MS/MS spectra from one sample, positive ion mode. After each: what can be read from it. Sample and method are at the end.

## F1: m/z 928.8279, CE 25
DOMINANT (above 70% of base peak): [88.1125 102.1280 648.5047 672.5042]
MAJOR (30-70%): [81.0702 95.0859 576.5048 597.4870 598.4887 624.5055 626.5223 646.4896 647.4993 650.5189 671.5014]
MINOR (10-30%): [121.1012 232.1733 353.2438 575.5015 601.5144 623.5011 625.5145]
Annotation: Ion formula probably C59H110NO6+. A better scan would help confirm this. The spectrum may be mixed. Retention 16.1 min.

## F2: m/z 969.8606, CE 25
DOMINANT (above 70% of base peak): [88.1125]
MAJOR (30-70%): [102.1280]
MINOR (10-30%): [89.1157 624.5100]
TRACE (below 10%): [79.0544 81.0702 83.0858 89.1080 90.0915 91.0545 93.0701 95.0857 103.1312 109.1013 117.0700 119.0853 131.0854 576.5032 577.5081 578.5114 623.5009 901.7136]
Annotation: Fragments with one fitting formula: 102.1280 C6H16N+, 95.0857 C7H11+, 90.0915 C4H12NO+, 88.1125 C5H14N+, 81.0702 C6H9+. Retention 16.1 min.

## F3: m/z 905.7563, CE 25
DOMINANT (above 70% of base peak): [905.7574 [C59H101O6+ precursor]]
MAJOR (30-70%): [287.2362 [C20H31O+] 313.2483 575.5010]
MINOR (10-30%): [81.0703 [C6H9+] 95.0859 [C7H11+] 109.1013 [C8H13+] 121.1012 [C9H13+] 123.1168 [C9H15+] 135.1166 [C10H15+] 201.1634 [C15H21+] 203.1791 [C15H23+] 215.1792 [C16H23+] 269.2257 [C20H29+] 295.2413 [C22H31+] 337.2730 [C21H37O3+] 339.2892 [C21H39O3+] 369.2774 601.5185 [C39H69O4+] 623.5031 [C41H67O4+] 625.5186 [C41H69O4+] 649.5186 [C43H69O4+]]
Annotation: Ion formula probably C59H101O6+. Retention 16.1 min.

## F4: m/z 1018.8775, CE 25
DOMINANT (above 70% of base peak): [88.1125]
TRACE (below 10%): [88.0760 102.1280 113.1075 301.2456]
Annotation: Ion formula probably C66H116NO6+. Likely class: Glycerolipids. Retention 16.1 min.

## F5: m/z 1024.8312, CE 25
DOMINANT (above 70% of base peak): [679.5655 [C45H75O4+]]
MAJOR (30-70%): [81.0703 [C6H9+] 95.0858 [C7H11+] 647.5027 [C43H67O4+]]
MINOR (10-30%): [79.0546 [C6H7+] 91.0546 [C7H7+] 93.0702 [C7H9+] 105.0701 [C8H9+] 107.0857 [C8H11+] 109.1013 [C8H13+] 117.0698 [C9H9+] 119.0855 [C9H11+] 121.1011 [C9H13+] 131.0853 [C10H11+] 133.1010 [C10H13+] 135.1166 [C10H15+] 145.1008 [C11H13+] 147.1166 [C11H15+] 161.1322 [C12H17+] 649.5184 [C43H69O4+] 677.5493 [C45H73O4+] 727.5648 [C49H75O4+]]
Annotation: Ion formula probably C67H110NO6+. Retention 16.1 min.

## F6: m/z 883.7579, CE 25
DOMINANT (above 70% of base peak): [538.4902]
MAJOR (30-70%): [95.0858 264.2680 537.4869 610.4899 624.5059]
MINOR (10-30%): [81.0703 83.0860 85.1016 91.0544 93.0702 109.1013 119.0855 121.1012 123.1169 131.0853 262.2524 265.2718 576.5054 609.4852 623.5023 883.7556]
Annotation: Composition C56H100NO6+; not identified further. Likely class: Glycerolipids. The selected precursor is its M+1 isotope peak. Retention 16.1 min.

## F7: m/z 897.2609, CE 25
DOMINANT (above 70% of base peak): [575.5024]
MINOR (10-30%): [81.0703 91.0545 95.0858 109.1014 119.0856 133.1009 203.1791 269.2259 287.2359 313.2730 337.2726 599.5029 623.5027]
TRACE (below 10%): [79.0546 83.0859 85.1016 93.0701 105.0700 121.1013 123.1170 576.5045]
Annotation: Fragments with one fitting formula: 133.1009 C10H13+, 123.1170 C9H15+, 121.1013 C9H13+, 119.0856 C9H11+, 109.1014 C8H13+, 105.0700 C8H9+, 95.0858 C7H11+, 93.0701 C7H9+, 91.0545 C7H7+, 85.1016 C6H13+, 83.0859 C6H11+, 81.0703 C6H9+, 79.0546 C6H7+. The spectrum may be mixed. Retention 16.1 min.

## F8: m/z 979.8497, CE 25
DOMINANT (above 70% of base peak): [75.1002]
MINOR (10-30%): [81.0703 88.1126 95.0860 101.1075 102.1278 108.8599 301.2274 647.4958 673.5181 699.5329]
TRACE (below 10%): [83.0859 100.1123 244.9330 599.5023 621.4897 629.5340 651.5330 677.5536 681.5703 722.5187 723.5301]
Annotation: Ion formula probably C63H112NO6+. The selected precursor is its M+1 isotope peak. Retention 16.1 min.

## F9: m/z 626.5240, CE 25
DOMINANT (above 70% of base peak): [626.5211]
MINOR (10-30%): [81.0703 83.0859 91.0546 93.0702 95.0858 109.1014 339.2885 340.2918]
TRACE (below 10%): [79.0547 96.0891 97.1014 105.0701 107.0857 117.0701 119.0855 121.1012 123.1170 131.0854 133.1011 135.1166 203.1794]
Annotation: Fragments with one fitting formula: 135.1166 C10H15+, 133.1011 C10H13+, 131.0854 C10H11+, 123.1170 C9H15+, 121.1012 C9H13+, 119.0855 C9H11+, 117.0701 C9H9+, 109.1014 C8H13+, 107.0857 C8H11+, 105.0701 C8H9+, 97.1014 C7H13+, 95.0858 C7H11+, 93.0702 C7H9+, 91.0546 C7H7+, 83.0859 C6H11+, 81.0703 C6H9+, 79.0547 C6H7+. Retention 16.2 min.

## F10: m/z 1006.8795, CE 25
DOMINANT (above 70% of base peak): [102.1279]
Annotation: Ion formula probably C65H116NO6+. A better scan would help confirm this. Retention 16.2 min.

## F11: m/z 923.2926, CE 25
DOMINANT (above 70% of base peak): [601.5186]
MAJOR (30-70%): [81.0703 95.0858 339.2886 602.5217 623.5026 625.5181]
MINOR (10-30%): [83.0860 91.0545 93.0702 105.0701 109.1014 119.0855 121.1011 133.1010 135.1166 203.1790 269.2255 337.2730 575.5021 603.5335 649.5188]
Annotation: Fragments with one fitting formula: 135.1166 C10H15+, 133.1010 C10H13+, 121.1011 C9H13+, 119.0855 C9H11+, 109.1014 C8H13+, 105.0701 C8H9+, 95.0858 C7H11+, 93.0702 C7H9+, 91.0545 C7H7+, 83.0860 C6H11+, 81.0703 C6H9+. The spectrum may be mixed. Retention 16.2 min.

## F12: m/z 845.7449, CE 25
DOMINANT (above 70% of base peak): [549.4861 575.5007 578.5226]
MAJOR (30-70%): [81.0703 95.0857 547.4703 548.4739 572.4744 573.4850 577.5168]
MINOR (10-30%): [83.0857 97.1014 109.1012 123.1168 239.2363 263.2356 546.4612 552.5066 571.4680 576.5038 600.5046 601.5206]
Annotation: Composition C53H98NO6+; not identified further. The selected precursor is its M+1 isotope peak. Retention 16.2 min.

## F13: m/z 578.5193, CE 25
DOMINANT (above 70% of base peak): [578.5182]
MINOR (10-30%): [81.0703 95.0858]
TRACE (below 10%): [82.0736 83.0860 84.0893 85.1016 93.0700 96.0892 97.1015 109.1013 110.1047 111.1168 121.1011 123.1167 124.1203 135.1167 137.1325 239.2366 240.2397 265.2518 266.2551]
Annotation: Fragments with one fitting formula: 137.1325 C10H17+, 135.1167 C10H15+, 123.1167 C9H15+, 121.1011 C9H13+, 111.1168 C8H15+, 109.1013 C8H13+, 97.1015 C7H13+, 95.0858 C7H11+, 93.0700 C7H9+, 85.1016 C6H13+, 83.0860 C6H11+, 81.0703 C6H9+. Retention 16.2 min.

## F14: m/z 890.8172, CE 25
DOMINANT (above 70% of base peak): [88.1125]
MAJOR (30-70%): [575.5024 [C37H67O4+] 577.5180 [C37H69O4+]]
MINOR (10-30%): [262.2524 [C18H32N+] 264.2679 [C18H34N+] 603.5332 [C39H71O4+] 610.5928]
TRACE (below 10%): [81.0703 [C6H9+] 83.0861 [C6H11+] 85.1016 95.0859 [C7H11+] 97.1014 109.1013 [C8H13+] 121.1013 123.1167 135.1172 137.1326 239.2363 263.2375 265.2527 591.5017 617.5110]
Annotation: Ion formula probably C56H108NO6+. Retention 16.2 min.

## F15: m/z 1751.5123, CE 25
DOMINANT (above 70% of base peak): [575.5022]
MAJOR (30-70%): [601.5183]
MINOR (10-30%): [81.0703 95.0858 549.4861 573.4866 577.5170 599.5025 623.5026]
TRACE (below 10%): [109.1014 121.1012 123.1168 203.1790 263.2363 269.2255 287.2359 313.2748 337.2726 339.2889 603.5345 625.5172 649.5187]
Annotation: Composition C112H200NO12+; not identified further. This ion alone may not settle the call. Some main peaks are unassigned, so the spectrum may be mixed. Retention 16.2 min.

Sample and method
Source: Mus musculus
Acquired on: Thermo Q Exactive Plus Orbitrap
Study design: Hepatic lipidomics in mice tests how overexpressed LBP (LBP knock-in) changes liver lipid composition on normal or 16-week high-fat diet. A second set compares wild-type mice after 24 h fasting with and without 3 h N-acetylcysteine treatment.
Sample: method: positive mode, reversed phase C18; genotype: wild type; treatment: 24 h fasting, no NAC; material: liver; chromatography: Reversed phase; ACQUITY UPLC CSH C18 (100 x 2.1mm,1.7um)
Study: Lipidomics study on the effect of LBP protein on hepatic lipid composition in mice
